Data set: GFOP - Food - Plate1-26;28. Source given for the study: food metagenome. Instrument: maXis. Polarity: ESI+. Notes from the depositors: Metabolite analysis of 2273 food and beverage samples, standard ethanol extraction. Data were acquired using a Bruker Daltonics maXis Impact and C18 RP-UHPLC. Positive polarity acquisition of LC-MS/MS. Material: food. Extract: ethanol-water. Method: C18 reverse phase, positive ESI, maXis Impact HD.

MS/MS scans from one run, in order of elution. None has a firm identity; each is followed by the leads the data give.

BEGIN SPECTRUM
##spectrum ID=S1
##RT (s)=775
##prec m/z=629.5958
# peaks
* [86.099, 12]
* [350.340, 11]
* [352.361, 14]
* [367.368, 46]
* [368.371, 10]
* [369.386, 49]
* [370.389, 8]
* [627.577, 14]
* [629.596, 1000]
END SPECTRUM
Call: Ion formula C39H78N2NaO2+; adduct and structure open. Another ion of the same compound would help confirm this.

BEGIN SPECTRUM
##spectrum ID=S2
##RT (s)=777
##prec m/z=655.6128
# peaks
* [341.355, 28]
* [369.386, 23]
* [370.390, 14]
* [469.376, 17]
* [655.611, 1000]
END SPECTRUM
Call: Ion formula probably C41H80N2NaO2+. Another ion of the same compound would help confirm this.

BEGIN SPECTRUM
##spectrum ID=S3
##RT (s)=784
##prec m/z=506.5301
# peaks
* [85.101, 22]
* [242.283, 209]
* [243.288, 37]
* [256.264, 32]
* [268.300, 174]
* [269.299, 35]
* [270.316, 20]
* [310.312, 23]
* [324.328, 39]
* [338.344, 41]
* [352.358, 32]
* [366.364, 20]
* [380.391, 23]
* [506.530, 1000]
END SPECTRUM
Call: Likely formula C34H67NO ([M+H]+, ion C34H68NO+).
